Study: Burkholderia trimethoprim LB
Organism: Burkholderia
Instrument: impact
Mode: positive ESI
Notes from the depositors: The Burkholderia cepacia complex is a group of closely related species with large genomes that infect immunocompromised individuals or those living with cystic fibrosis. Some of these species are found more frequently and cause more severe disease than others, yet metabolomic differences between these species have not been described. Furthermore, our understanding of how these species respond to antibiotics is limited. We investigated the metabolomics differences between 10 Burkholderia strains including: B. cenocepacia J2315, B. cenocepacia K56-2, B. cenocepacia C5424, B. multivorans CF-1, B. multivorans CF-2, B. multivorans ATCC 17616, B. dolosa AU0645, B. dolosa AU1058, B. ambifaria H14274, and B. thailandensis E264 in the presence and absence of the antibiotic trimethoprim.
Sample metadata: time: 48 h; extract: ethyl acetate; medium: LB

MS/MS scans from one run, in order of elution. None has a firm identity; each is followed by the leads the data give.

{"Spectrum": "S1", "PrecursorMz": 363.1695, "RtS": 654, "mz": [120.0444,158.0960,159.0996,170.0597,176.1069,177.1102,184.1123,188.0703,189.0738,202.1228,203.1250,214.0862,363.1703], "relInt": [8,29,5,7,49,6,5,100,10,38,4,14,17], "assignment": ["C7H6NO+","C11H12N+","","C11H8NO+","C11H14NO+","","C13H14N+","C11H10NO2+","","C13H16NO+","","C13H12NO2+","precursor"]}
Assignment: Likely formula C22H22N2O3 ([M+H]+, ion C22H23N2O3+). Estimated probability 0.87.

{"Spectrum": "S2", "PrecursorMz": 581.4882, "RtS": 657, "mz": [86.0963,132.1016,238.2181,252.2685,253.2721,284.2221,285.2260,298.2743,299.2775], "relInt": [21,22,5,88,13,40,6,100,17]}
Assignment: Formula candidates: C34H65N2O5+ (74% of fragment height). If C34H65N2O5+: fragments: 298.2743 C18H36NO2+, 284.2221 C16H30NO3+, 252.2685 C17H34N+, 132.1016 C6H14NO2+, 86.0963 C5H12N+. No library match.

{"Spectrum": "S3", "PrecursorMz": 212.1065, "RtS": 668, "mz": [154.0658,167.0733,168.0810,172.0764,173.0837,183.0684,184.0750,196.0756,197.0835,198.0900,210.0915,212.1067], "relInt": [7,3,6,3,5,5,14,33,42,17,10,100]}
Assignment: Neutral losses: C2H4 to 184.0750. Fragments with one fitting formula: 154.0658 C11H8N+. Formula: undetermined. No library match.

{"Spectrum": "S4", "PrecursorMz": 391.2007, "RtS": 676, "mz": [92.0495,120.0443,121.0485,158.0596,164.0335,196.0759,197.0829,198.0903,211.0990,254.1536,255.1569,277.0967,391.2006], "relInt": [8,83,5,8,15,5,10,8,9,100,20,7,17], "assignment": ["C6H6N+","C7H6NO+","","C10H8NO+","C8H6NO3+","C13H10NO+","","C13H12NO+","","C17H20NO+","","C17H13N2O2+","precursor"]}
Assignment: Likely formula C24H26N2O3 ([M+H]+, ion C24H27N2O3+). Class: Benzene and substituted derivatives. Estimated probability 0.81.

{"Spectrum": "S5", "PrecursorMz": 397.3416, "RtS": 682, "mz": [84.0807,85.0844,130.0859,147.1125,334.3105,397.3419], "relInt": [100,5,26,7,9,80], "assignment": ["C5H10N+","","C6H12NO2+","C6H15N2O2+","C22H40NO+ loss of CH5NO2","precursor"]}
Assignment: Probably FA 17:1 amide of lysine, C23H44N2O3, as [M+H]+. Estimated probability 0.78.

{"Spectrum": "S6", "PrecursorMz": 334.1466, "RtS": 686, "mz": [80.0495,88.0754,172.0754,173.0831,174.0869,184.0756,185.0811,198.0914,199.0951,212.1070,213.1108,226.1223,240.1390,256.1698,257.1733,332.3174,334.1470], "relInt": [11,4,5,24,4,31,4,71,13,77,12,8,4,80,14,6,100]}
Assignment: Formula candidates: C18H24NO3S+ (74% of fragment height). The first would be C18H23NO3S as [M+H]+. If C18H24NO3S+: assigned ions: 256.1698 C17H22NO+, 240.1390 C16H18NO+, 226.1223 C15H16NO+, 212.1070 C14H14NO+, 198.0914 C13H12NO+, 184.0756 C12H10NO+, 172.0754 C11H10NO+, 88.0754 C4H10NO+, 80.0495 C5H6N+. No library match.

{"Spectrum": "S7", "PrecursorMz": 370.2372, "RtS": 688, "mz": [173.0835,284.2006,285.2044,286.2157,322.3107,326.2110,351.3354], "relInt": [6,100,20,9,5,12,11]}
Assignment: Formula candidates: C23H32NO3+ (61% of fragment height). The first would be C23H31NO3 as [M+H]+. If C23H32NO3+: main product ions: 326.2110 C21H28NO2+, 286.2157 C19H28NO+, 284.2006 C19H26NO+. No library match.

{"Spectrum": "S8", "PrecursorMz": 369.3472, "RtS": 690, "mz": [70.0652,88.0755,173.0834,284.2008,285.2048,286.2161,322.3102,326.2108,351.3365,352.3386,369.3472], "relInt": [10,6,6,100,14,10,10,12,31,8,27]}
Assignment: Composition C22H45N2O2+; not identified further. A better scan would help confirm this. Much of the strong signal is not assigned to this ion.

{"Spectrum": "S9", "PrecursorMz": 297.2898, "RtS": 692, "mz": [81.0697,86.0962,93.0697,95.0849,119.0496,252.2685,279.2317,297.2902], "relInt": [5,61,5,9,6,11,8,100], "assignment": ["C6H9+","C5H12N+","C7H9+","C7H11+","","C17H34N+ loss of CH3NO","","precursor"]}
Assignment: Likely formula C18H36N2O ([M+H]+, ion C18H37N2O+). Estimated probability 0.88.

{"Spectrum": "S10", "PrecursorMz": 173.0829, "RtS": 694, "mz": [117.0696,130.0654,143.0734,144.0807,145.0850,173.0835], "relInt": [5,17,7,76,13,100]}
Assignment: Fragments with one fitting formula: 144.0807 C10H10N+, 130.0654 C9H8N+, 117.0696 C9H9+. Formula: undetermined. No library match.

{"Spectrum": "S11", "PrecursorMz": 450.2881, "RtS": 700, "mz": [85.1012,88.0393,95.0856,109.1012,166.0533,194.0482,212.0586,239.2371,240.2411,252.2685,280.2631,313.2734,326.2687,327.2719,450.2865], "relInt": [6,27,8,4,5,6,16,32,8,8,19,4,100,24,8], "assignment": ["C6H13+","C3H6NO2+","C7H11+","C8H13+","C5H12NO3S+","C6H12NO4S+","C6H14NO5S+","C16H31O+","","C17H34N+","C18H34NO+","C19H37O3+","C19H36NO3+","","precursor"]}
Assignment: Tentative composition C22H44NO6S+. Estimated probability 0.62.

{"Spectrum": "S12", "PrecursorMz": 556.4931, "RtS": 704, "mz": [266.2844,267.2879,312.2895,313.2933], "relInt": [95,15,100,19], "assignment": ["C18H36N+","","C19H38NO2+",""]}
Assignment: Likely formula C33H65NO5 ([M+H]+, ion C33H66NO5+). Estimated probability 0.72.

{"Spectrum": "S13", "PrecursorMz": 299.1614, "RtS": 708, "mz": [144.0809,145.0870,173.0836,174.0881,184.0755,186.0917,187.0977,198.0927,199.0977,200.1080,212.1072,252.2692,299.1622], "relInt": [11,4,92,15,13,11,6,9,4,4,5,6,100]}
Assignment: Formula: undetermined. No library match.

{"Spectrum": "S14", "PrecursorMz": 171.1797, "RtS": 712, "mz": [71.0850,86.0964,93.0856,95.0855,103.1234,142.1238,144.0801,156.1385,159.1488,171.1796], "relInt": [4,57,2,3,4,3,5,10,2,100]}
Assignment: Possibly a dimer of the ion at 86.0964. Formula: undetermined. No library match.

{"Spectrum": "S15", "PrecursorMz": 459.2275, "RtS": 721, "mz": [158.0599,176.0706,188.0707,197.0844,198.0901,211.0986,254.1539,255.1577,272.1640], "relInt": [7,5,22,6,7,10,100,15,20], "assignment": ["C10H8NO+","C10H10NO2+","C11H10NO2+","","C13H12NO+","","C17H20NO+","","C17H22NO2+"]}
Assignment: Tentative composition C28H31N2O4+. Estimated probability 0.73.

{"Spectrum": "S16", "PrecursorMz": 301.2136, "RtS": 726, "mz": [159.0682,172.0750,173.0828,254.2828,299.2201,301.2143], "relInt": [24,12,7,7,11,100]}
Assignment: Composition C18H30NaO2+; not identified further. Another ion of the same compound would help confirm this.
